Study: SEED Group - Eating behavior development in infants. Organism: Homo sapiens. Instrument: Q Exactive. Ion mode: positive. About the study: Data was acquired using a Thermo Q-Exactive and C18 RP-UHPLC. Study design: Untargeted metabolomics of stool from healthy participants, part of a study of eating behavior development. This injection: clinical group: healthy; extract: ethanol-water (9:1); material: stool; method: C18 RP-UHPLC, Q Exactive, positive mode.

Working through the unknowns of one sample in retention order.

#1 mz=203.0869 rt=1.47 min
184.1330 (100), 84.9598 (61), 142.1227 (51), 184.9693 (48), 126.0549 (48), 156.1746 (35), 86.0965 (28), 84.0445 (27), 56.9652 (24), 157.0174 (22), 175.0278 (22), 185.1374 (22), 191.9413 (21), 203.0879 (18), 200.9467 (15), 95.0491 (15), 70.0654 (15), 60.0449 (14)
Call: Small ions: 86.0965 C5H12N+, 84.0445 C4H6NO+, 70.0654 C4H8N+, 60.0449 C2H6NO+. Often a marker: 86.0965 (leucine or isoleucine immonium), 84.0445 (glutamate or glutamine fragment); isomers are possible.

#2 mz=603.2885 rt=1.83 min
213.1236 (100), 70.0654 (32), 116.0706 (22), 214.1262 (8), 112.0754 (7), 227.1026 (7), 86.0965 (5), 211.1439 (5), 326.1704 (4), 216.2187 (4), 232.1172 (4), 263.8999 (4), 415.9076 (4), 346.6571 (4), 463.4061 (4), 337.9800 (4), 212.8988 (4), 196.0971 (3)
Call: Small ions: 116.0706 C5H10NO2+, 112.0754 C6H10NO+, 86.0965 C5H12N+, 70.0654 C4H8N+. Often a marker: 70.0654 (proline immonium); isomers are possible.

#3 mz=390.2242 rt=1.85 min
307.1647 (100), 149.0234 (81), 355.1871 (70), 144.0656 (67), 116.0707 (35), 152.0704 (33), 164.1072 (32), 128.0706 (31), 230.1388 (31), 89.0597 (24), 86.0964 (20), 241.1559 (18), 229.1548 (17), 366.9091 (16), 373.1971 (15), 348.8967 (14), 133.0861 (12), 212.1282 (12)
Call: Neutral losses: NH3 to 373.1971, H2O + NH3 to 355.1871. Small ions: 164.1072 C10H14NO+, 152.0704 C8H10NO2+, 144.0656 C6H10NO3+, 128.0706 C6H10NO2+, 116.0707 C5H10NO2+, 89.0597 C4H9O2+, 86.0964 C5H12N+. Often a marker: 89.0597 (polyethylene glycol unit), 86.0964 (leucine or isoleucine immonium); isomers are possible.

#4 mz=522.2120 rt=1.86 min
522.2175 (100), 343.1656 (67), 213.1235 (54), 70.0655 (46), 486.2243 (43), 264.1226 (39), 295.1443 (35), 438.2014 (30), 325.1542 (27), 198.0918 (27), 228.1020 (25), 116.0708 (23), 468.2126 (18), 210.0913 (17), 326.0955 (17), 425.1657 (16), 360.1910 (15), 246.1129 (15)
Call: Small ions: 116.0708 C5H10NO2+, 70.0655 C4H8N+. Often a marker: 70.0655 (proline immonium); isomers are possible.

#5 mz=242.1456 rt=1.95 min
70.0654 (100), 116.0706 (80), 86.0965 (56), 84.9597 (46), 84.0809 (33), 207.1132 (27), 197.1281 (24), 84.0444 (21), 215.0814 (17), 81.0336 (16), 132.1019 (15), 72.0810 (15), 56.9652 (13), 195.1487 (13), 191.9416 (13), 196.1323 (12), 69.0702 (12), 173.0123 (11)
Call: Small ions: 132.1019 C6H14NO2+, 116.0706 C5H10NO2+.

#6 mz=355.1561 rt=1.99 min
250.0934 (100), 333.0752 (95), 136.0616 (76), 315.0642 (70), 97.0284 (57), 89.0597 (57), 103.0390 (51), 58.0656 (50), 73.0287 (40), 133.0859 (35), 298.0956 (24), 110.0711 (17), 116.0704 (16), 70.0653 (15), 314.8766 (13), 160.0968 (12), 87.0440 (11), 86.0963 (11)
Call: Small ions: 136.0616 C5H6N5+, 116.0704 C5H10NO2+, 110.0711 C5H8N3+, 103.0390 C4H7O3+, 97.0284 C5H5O2+, 89.0597 C4H9O2+, 87.0440 C4H7O2+, 86.0963 C5H12N+, 73.0287 C3H5O2+, 70.0653 C4H8N+, 58.0656 C3H8N+. Often a marker: 136.0616 (protonated adenine), 110.0711 (histidine immonium), 89.0597 (polyethylene glycol unit); isomers are possible.

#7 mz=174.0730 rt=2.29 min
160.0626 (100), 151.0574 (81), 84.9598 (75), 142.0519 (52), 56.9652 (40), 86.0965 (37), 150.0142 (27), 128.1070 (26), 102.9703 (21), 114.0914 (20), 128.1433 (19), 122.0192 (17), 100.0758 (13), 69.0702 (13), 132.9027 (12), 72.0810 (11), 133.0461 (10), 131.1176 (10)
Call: Small ions: 72.0810 C4H10N+.

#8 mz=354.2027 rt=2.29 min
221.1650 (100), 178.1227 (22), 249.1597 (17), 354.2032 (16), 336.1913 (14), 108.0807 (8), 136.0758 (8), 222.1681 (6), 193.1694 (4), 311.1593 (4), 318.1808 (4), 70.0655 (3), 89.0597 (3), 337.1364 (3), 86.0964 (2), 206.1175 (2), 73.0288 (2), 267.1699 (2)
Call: Best ion formula, uncertain: C17H28N3O5+. (p = 0.73).
Annotated peaks: m/z 354.2032 C17H28N3O5+ (precursor) | m/z 336.1913 C17H26N3O4+ (H2O lost) | m/z 249.1597 C14H21N2O2+ (C3H7NO3 lost) | m/z 221.1650 C13H21N2O+ (C4H7NO4 lost) | m/z 193.1694 C12H21N2+ (C5H7NO5 lost) | m/z 178.1227 C11H16NO+ (C6H12N2O4 lost) | m/z 136.0758 C8H10NO+ | m/z 108.0807 C7H10N+

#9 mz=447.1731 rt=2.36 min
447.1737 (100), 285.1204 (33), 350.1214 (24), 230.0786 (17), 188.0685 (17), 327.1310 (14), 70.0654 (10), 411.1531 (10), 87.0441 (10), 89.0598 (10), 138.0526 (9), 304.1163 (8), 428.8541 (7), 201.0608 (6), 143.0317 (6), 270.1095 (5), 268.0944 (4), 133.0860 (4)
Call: C20H28N2NaO8+; most likely C20H28N2O8 as [M+Na]+. No structure assigned. This ion alone may not settle the call. (p = 0.71).
Annotated peaks: m/z 447.1737 C20H28N2NaO8+ (precursor) | m/z 350.1214 C15H21NNaO7+ (C5H7NO lost) | m/z 327.1310 C16H20N2NaO4+ (C4H8O4 lost) | m/z 304.1163 C14H19NNaO5+ (C6H9NO3 lost) | m/z 285.1204 C14H18N2NaO3+ (C6H10O5 lost) | m/z 270.1095 C14H17NNaO3+ (C6H11NO5 lost) | m/z 268.0944 C14H15NNaO3+ (C6H13NO5 lost) | m/z 230.0786 C11H13NNaO3+ | m/z 201.0608 C5H13O8+ | m/z 188.0685 C9H11NNaO2+ | m/z 143.0317 C4H8NaO4+ | m/z 138.0526 C5H9NNaO2+ | m/z 89.0598 C4H9O2+ | m/z 87.0441 C4H7O2+ | m/z 70.0654 C4H8N+

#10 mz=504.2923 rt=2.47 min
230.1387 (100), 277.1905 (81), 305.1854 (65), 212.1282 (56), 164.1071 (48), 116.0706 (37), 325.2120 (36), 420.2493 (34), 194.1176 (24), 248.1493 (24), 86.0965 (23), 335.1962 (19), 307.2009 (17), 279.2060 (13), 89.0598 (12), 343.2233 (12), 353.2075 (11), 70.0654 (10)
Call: Best ion formula, uncertain: C23H42N3O9+. (p = 0.68).
Annotated peaks: m/z 420.2493 C22H34N3O5+ (CH8O4 lost) | m/z 353.2075 C18H29N2O5+ (C5H13NO4 lost) | m/z 343.2233 C17H31N2O5+ (C6H11NO4 lost) | m/z 325.2120 C17H29N2O4+ (C6H13NO5 lost) | m/z 307.2009 C17H27N2O3+ (C6H15NO6 lost) | m/z 279.2060 C16H27N2O2+ | m/z 277.1905 C16H25N2O2+ | m/z 248.1493 C11H22NO5+ | m/z 230.1387 C11H20NO4+ | m/z 212.1282 C11H18NO3+ | m/z 194.1176 C11H16NO2+ | m/z 164.1071 C10H14NO+ | m/z 116.0706 C5H10NO2+ | m/z 89.0598 C4H9O2+ | m/z 86.0965 C5H12N+ | m/z 70.0654 C4H8N+

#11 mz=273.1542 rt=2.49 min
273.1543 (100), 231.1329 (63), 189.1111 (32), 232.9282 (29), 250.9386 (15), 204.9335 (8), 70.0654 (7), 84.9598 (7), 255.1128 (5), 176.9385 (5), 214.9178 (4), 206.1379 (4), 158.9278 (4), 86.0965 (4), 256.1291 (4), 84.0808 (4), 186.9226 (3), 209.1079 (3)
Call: Best ion formula, uncertain: C10H18N8Na+. (p = 0.55).
Annotated peaks: m/z 273.1543 C10H18N8Na+ (precursor) | m/z 256.1291 C10H15N7Na+ (NH3 lost) | m/z 231.1329 C9H16N6Na+ (CH2N2 lost) | m/z 206.1379 C8H17N5Na+ (C2HN3 lost) | m/z 189.1111 C8H14N4Na+ (C2H4N4 lost) | m/z 86.0965 C5H12N+ (C5H6N7Na lost) | m/z 84.0808 C5H10N+ (C5H8N7Na lost) | m/z 70.0654 C4H8N+

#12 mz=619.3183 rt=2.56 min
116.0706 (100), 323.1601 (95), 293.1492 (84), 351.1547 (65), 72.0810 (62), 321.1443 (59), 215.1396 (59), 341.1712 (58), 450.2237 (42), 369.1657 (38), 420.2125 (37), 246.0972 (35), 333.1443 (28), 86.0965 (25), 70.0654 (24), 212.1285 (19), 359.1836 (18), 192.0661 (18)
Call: Small ions: 116.0706 C5H10NO2+, 86.0965 C5H12N+, 72.0810 C4H10N+, 70.0654 C4H8N+. Often a marker: 86.0965 (leucine or isoleucine immonium), 70.0654 (proline immonium); isomers are possible. Candidate ion formulas, none certain: C27H47N4O12+ (score 0.08, explains 97%).

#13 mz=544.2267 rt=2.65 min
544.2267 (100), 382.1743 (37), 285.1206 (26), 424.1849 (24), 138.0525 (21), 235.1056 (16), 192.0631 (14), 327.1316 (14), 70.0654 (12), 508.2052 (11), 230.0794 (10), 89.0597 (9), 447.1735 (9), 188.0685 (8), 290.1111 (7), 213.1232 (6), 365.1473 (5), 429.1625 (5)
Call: Best ion formula, uncertain: C25H35N3NaO9+. (p = 0.51).
Annotated peaks: m/z 544.2267 C25H35N3NaO9+ (precursor) | m/z 447.1735 C20H28N2NaO8+ (C5H7NO lost) | m/z 429.1625 C20H26N2NaO7+ (C5H9NO2 lost) | m/z 382.1743 C19H25N3NaO4+ (C6H10O5 lost) | m/z 365.1473 C19H22N2NaO4+ (C6H13NO5 lost) | m/z 327.1316 C16H20N2NaO4+ | m/z 290.1111 C12H17N3NaO4+ | m/z 285.1206 C14H18N2NaO3+ | m/z 235.1056 C10H16N2NaO3+ | m/z 230.0794 C11H13NNaO3+ | m/z 213.1232 C10H17N2O3+ | m/z 192.0631 C8H11NNaO3+ | m/z 188.0685 C9H11NNaO2+ | m/z 138.0525 C5H9NNaO2+ | m/z 89.0597 C4H9O2+ | m/z 70.0654 C4H8N+

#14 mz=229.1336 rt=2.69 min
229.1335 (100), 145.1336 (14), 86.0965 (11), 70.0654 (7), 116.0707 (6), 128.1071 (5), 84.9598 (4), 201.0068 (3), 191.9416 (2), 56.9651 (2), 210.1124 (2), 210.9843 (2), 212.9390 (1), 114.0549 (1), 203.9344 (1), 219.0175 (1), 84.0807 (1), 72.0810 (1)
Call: Best ion formula, uncertain: C14H17N2O+. The call may need more than this one scan.

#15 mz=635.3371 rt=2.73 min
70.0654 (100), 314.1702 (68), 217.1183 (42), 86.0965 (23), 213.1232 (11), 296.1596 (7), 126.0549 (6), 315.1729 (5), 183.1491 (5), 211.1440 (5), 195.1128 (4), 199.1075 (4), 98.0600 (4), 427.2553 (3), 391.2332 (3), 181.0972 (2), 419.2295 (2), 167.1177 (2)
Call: C30H47N6O9+; most likely C30H46N6O9 as [M+H]+. No structure assigned. (p = 0.78).
Possible structures for C30H46N6O9 [M+H]+ (probability): CC(C)CC(NC(=O)C1CCCN1C(=O)C1CCC(=O)N1)C(=O)N1CCCC1C(=O)N1CCCC1C(=O)NC(C(=O)O)C(C)O (in silico) (12%) | something else (88%)
Annotated peaks: m/z 314.1702 C14H24N3O5+ | m/z 296.1596 C14H22N3O4+ | m/z 217.1183 C9H17N2O4+ | m/z 213.1232 C10H17N2O3+ | m/z 211.1440 C11H19N2O2+ | m/z 195.1128 C10H15N2O2+ | m/z 183.1491 C10H19N2O+ | m/z 126.0549 C6H8NO2+ | m/z 86.0965 C5H12N+ | m/z 70.0654 C4H8N+
